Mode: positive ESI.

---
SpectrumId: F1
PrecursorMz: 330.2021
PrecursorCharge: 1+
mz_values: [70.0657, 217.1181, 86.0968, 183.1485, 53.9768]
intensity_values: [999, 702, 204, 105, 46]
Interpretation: Tentatively Ile-Pro-Thr, CCC(C)C(N)C(=O)N1CCCC1C(=O)NC(C(=O)O)C(C)O or a related isomer (C15H27N3O5, [M+H]+). Likely class: Carboxylic acids and derivatives. Confidence 0.60. RT 87 s.
Possible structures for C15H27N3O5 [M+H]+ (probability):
- 60% Ile-Pro-Thr, CCC(C)C(N)C(=O)N1CCCC1C(=O)NC(C(=O)O)C(C)O
- 12% Leu-Pro-Thr, CC(C)CC(N)C(=O)N1CCCC1C(=O)NC(C(=O)O)C(C)O
- 28% none of these
Peak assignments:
- m/z 217.1181 C9H17N2O4+
- m/z 183.1485 C10H19N2O+
- m/z 86.0968 C5H12N+
- m/z 70.0657 C4H8N+

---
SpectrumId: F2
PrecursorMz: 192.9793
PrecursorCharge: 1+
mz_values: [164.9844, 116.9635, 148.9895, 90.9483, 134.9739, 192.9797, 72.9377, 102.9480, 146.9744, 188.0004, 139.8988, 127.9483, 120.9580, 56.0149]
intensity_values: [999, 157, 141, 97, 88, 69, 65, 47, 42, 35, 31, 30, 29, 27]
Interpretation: Reads as inorganic or metal-containing ion. Confidence 0.80. RT 125 s.

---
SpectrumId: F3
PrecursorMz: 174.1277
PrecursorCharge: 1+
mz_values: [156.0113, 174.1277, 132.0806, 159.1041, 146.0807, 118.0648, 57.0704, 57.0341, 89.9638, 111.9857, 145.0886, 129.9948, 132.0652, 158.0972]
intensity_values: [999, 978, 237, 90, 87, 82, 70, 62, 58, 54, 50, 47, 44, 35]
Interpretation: C12H16N+; most likely C12H15N as [M+H]+. No structure assigned. RT 129 s.

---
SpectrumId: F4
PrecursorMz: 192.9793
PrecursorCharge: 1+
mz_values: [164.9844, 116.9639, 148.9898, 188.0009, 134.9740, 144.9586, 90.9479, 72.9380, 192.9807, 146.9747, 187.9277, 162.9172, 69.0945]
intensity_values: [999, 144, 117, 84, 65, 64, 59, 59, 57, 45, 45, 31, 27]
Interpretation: Reads as inorganic or metal-containing ion. Confidence 0.80. RT 103 s.

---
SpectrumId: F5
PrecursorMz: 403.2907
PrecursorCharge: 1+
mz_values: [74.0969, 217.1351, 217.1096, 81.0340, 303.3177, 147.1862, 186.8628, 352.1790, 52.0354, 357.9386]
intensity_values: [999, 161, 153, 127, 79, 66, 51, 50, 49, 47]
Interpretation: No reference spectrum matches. Formula: undetermined. Small ions: 81.0340 C5H5O+, 74.0969 C4H12N+. RT 104 s.

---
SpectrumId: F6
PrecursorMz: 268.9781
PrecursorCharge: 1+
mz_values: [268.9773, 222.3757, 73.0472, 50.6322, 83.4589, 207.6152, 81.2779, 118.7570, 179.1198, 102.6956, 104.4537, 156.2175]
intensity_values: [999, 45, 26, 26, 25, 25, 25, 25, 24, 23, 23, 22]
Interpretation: Reads as siloxane background ion. This scan alone may not settle the call. Confidence 0.93. RT 131 s.

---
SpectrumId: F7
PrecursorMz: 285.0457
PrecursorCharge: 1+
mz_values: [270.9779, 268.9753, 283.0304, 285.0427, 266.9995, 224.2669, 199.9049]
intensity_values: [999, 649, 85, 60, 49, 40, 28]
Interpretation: Reads as inorganic or metal-containing ion. Confidence 0.80. RT 107 s.

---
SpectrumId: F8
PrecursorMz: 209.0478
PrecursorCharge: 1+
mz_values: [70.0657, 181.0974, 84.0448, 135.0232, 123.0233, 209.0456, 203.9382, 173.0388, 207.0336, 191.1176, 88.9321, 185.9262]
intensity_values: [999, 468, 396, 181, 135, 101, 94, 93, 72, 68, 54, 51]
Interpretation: Reads as calcium adduct ion (CaC9H13O3+). This scan alone may not settle the call. Confidence 0.70. RT 83 s.

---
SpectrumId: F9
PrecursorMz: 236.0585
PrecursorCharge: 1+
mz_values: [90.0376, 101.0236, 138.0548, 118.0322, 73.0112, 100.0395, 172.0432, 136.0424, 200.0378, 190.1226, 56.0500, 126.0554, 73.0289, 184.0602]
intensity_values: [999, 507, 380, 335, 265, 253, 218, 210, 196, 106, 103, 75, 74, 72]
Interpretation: [M+H]+ of C8H13NO5S; best candidate, uncertain: 2-(3-carboxypropanoylamino)-4-sulfanylbutanoic acid, O=C(O)CCC(=O)NC(CCS)C(=O)O. Likely class: Carboxylic acids and derivatives. Confidence 0.57. RT 133 s.
Possible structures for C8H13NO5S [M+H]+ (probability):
- 57% 2-(3-carboxypropanoylamino)-4-sulfanylbutanoic acid, O=C(O)CCC(=O)NC(CCS)C(=O)O
- 43% none of these
Peak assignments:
- m/z 200.0378 C8H10NO3S+
- m/z 184.0602 C8H10NO4+
- m/z 172.0432 C7H10NO2S+
- m/z 138.0548 C7H8NO2+
- m/z 136.0424 C4H10NO2S+
- m/z 126.0554 C6H8NO2+
- m/z 118.0322 C4H8NOS+
- m/z 101.0236 C4H5O3+
- m/z 100.0395 C4H6NO2+
- m/z 90.0376 C3H8NS+
- m/z 73.0289 C3H5O2+
- m/z 73.0112 C3H5S+
- m/z 56.0500 C3H6N+

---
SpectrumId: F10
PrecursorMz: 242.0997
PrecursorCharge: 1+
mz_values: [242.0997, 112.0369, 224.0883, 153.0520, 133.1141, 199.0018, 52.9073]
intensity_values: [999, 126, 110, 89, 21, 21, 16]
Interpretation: Likely pantothenic acid, CC(C)(CO)C(O)C(=O)NCCC(=O)O (C9H17NO5, [M+Na]+). Another ion of the same compound would help confirm this. Confidence 0.81. RT 103 s.
Peak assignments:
- m/z 242.0997 C9H17NNaO5+ (precursor)
- m/z 153.0520 C6H10NaO3+
- m/z 112.0369 C3H7NNaO2+

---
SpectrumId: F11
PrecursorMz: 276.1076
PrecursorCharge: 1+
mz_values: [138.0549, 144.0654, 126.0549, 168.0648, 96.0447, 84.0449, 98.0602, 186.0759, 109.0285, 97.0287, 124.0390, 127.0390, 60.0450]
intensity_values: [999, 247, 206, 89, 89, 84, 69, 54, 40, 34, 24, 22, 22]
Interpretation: Likely N-Acetylmuramic Acid, CC(=O)NC1C(O)OC(CO)C(O)C1OC(C)C(=O)O (C11H19NO8, [M+H-H2O]+). Likely class: Organooxygen compounds. Confidence 0.77. RT 98 s.
Possible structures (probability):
- 77% N-Acetylmuramic Acid, CC(=O)NC1C(O)OC(CO)C(O)C1OC(C)C(=O)O as [M+H-H2O]+
- 13% CC(O)=NC1C2OCC(O2)C(O)C1OC(C)C(=O)O as [M+H]+
- 10% none of these
Peak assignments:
- m/z 186.0759 C8H12NO4+
- m/z 168.0648 C8H10NO3+
- m/z 144.0654 C6H10NO3+
- m/z 138.0549 C7H8NO2+
- m/z 126.0549 C6H8NO2+
- m/z 109.0285 C6H5O2+
- m/z 98.0602 C5H8NO+
- m/z 96.0447 C5H6NO+
- m/z 84.0449 C4H6NO+

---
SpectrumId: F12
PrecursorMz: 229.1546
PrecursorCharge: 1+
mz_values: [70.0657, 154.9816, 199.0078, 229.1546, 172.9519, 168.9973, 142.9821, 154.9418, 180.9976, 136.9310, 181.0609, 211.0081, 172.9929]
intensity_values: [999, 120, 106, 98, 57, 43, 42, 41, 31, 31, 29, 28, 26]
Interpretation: Best ion formula, uncertain: C11H21N2O3+. Likely class: Carboxylic acids and derivatives. Confidence 0.56. RT 88 s.
Possible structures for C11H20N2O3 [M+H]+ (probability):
- 13% Pro-ile, CCC(C)C(NC(=O)C1CCCN1)C(=O)O
- 87% none of these
Peak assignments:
- m/z 229.1546 C11H21N2O3+ (precursor)
- m/z 70.0657 C4H8N+

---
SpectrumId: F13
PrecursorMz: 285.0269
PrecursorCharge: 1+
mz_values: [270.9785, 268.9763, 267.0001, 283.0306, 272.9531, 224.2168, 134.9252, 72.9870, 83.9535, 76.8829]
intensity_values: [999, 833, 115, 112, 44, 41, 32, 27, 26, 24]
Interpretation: Reads as inorganic or metal-containing ion. Confidence 0.80. RT 127 s.

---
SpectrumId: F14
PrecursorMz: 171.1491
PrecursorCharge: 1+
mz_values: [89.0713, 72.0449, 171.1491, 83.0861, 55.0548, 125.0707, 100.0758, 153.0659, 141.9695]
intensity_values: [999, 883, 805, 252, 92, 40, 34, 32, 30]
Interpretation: C9H19N2O+; most likely C9H18N2O as [M+H]+. No structure assigned. Confidence 0.90. RT 93 s.
Possible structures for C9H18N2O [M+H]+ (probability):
- 28% 3-Cyclohexyl-1,1-dimethylurea, CN(C)C(=O)NC1CCCCC1
- 72% none of these
Peak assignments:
- m/z 171.1491 C9H19N2O+ (precursor)
- m/z 89.0713 C3H9N2O+
- m/z 83.0861 C6H11+
- m/z 72.0449 C3H6NO+
- m/z 55.0548 C4H7+

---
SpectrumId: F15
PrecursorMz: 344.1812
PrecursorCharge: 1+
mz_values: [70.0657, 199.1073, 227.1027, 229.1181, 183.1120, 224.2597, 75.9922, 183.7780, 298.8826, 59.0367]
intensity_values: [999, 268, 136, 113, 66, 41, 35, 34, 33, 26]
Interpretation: [M+H]+ of C15H25N3O6; probably Pro-Glu-Val, CC(C)C(NC(=O)C(CCC(=O)O)NC(=O)C1CCCN1)C(=O)O or a near isomer. Likely class: Carboxylic acids and derivatives. Confidence 0.76. RT 82 s.
Possible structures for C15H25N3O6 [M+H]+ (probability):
- 76% Pro-Glu-Val, CC(C)C(NC(=O)C(CCC(=O)O)NC(=O)C1CCCN1)C(=O)O
- 24% none of these
Peak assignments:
- m/z 229.1181 C10H17N2O4+
- m/z 227.1027 C10H15N2O4+
- m/z 199.1073 C9H15N2O3+
- m/z 70.0657 C4H8N+

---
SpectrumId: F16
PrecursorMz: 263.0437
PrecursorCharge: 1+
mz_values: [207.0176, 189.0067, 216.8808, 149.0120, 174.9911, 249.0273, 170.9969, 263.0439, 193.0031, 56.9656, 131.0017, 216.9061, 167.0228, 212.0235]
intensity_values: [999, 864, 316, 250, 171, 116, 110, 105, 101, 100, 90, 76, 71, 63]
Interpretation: Reads as metal adduct ion. Confidence 0.85. RT 115 s.

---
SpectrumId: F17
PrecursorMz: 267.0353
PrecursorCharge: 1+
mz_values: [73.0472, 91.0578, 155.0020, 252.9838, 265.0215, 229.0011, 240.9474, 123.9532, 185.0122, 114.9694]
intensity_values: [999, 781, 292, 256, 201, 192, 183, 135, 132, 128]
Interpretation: Reads as siloxane background ion. This scan alone may not settle the call. Confidence 0.93. RT 116 s.

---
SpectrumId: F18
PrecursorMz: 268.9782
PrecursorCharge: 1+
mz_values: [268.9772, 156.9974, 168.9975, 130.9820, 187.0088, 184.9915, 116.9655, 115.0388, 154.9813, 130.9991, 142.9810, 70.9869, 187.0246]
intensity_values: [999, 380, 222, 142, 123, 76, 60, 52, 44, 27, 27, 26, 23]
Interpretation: Reads as calcium adduct ion (CaC12H6N2OCl+). Confidence 0.54. RT 119 s.

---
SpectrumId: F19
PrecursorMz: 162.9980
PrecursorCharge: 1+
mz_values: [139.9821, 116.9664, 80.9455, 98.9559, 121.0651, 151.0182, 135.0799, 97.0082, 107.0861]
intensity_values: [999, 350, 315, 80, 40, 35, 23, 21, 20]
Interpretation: Reads as inorganic or metal-containing ion. Confidence 0.80. RT 93 s.

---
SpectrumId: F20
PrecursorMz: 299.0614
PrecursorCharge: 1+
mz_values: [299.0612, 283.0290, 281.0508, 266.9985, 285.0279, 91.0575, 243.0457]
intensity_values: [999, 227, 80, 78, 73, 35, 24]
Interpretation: Reads as metal adduct ion. Confidence 0.52. RT 134 s.

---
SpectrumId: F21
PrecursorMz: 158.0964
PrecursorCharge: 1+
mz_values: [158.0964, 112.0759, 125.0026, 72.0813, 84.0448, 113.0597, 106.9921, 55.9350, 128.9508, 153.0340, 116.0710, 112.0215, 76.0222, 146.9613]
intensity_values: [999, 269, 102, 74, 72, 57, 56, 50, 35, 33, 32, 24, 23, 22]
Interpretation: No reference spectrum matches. Formula: undetermined. RT 101 s.

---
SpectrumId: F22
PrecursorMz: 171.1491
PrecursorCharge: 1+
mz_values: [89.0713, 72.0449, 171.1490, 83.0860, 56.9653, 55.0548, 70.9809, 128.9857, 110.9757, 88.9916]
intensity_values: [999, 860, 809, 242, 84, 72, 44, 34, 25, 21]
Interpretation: C9H19N2O+; most likely C9H18N2O as [M+H]+. No structure assigned. Confidence 0.90. RT 114 s.
Possible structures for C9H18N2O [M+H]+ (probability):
- 28% 3-Cyclohexyl-1,1-dimethylurea, CN(C)C(=O)NC1CCCCC1
- 72% none of these
Peak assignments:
- m/z 171.1490 C9H19N2O+ (precursor)
- m/z 89.0713 C3H9N2O+
- m/z 83.0860 C6H11+
- m/z 72.0449 C3H6NO+
- m/z 55.0548 C4H7+

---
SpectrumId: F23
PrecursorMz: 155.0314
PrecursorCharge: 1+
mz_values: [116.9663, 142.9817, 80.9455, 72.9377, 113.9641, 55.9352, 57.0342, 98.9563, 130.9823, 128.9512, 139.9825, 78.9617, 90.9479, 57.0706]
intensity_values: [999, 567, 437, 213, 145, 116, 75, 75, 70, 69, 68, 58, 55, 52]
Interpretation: Reads as inorganic or metal-containing ion. Confidence 0.80. RT 117 s.

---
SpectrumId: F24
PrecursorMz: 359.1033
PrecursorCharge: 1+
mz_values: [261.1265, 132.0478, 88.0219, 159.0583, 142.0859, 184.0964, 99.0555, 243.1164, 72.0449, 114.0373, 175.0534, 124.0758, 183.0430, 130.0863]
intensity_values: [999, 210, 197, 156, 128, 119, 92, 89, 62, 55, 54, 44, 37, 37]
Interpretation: Likely Phosphopantetheine, CC(C)(COP(=O)(O)O)C(O)C(=O)NCCC(=O)NCCS (C11H23N2O7PS, [M+H]+). Likely class: Organic phosphoric acids and derivatives. Confidence 0.80. RT 137 s.
Possible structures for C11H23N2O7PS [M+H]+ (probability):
- 80% Phosphopantetheine, CC(C)(COP(=O)(O)O)C(O)C(=O)NCCC(=O)NCCS
- 20% none of these
Peak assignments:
- m/z 261.1265 C11H21N2O3S+
- m/z 184.0964 C9H14NO3+
- m/z 175.0534 C6H11N2O2S+
- m/z 159.0583 C6H11N2OS+
- m/z 142.0859 C7H12NO2+
- m/z 132.0478 C5H10NOS+
- m/z 124.0758 C7H10NO+
- m/z 114.0373 C5H8NS+
- m/z 99.0555 C4H7N2O+
- m/z 88.0219 C3H6NS+
- m/z 72.0449 C3H6NO+

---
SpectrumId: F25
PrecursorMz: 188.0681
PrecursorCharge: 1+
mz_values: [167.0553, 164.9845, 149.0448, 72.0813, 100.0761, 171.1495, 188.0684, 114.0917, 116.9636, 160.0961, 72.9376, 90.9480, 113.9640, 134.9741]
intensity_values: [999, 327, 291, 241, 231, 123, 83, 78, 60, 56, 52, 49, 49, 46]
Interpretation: Reads as siloxane background ion. Confidence 0.95. RT 83 s.

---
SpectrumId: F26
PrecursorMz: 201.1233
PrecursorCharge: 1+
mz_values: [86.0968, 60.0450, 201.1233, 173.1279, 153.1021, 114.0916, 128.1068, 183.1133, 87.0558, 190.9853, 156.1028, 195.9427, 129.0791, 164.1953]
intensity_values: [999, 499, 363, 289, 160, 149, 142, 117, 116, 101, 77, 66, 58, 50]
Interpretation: C9H17N2O3+; most likely C9H16N2O3 as [M+H]+. No structure assigned. Likely class: Carboxylic acids and derivatives. Confidence 0.89. RT 107 s.
Possible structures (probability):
- 30% CC(C)CC1N=C(O)C(CO)N=C1O as [M+H]+
- 14% Cyclo-(Ile-Ser), CCC(C)C1NC(=O)C(CO)NC1=O as [M+H]+
- 5% Serylleucine, CC(C)CC(NC(=O)C(N)CO)C(=O)O as [M+H-H2O]+
- 51% none of these
Peak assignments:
- m/z 201.1233 C9H17N2O3+ (precursor)
- m/z 183.1133 C9H15N2O2+
- m/z 173.1279 C8H17N2O2+
- m/z 156.1028 C8H14NO2+
- m/z 153.1021 C8H13N2O+
- m/z 128.1068 C7H14NO+
- m/z 114.0916 C6H12NO+
- m/z 87.0558 C3H7N2O+
- m/z 86.0968 C5H12N+
- m/z 60.0450 C2H6NO+

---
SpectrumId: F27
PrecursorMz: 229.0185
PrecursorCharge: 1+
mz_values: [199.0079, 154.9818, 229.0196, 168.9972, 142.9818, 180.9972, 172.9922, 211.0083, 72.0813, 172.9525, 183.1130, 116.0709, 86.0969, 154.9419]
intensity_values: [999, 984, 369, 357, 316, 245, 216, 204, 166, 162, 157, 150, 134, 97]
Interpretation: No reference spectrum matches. Formula: undetermined. Precursor loses H2O to 211.0083, CH2O to 199.0079, C2H4O2 to 168.9972. RT 122 s.

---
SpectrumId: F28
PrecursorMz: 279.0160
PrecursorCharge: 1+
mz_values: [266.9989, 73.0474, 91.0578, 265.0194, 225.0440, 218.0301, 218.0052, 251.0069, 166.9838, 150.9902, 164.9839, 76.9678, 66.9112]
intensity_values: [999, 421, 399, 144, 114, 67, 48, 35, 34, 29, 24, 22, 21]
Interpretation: Reads as siloxane background ion. Confidence 0.95. RT 119 s.

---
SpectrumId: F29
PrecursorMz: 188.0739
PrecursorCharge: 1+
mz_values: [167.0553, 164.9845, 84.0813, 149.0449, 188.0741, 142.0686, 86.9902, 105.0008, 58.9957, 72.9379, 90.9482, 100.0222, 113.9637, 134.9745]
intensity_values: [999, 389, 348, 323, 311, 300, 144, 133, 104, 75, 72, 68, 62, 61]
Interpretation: The ion is C8H14NO2S+. Possibly formed in the source. Some main peaks are unassigned, so the spectrum may be mixed. RT 119 s.

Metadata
Organism or sample type: Escherichia coli
Instrument: Q Exactive HF
Preparation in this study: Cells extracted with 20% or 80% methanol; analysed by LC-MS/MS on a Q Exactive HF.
Strain: BW25113
Extract: 20% methanol
Genotype: wild type
Data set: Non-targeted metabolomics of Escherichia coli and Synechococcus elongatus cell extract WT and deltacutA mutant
Keywords: CutA, PII-like
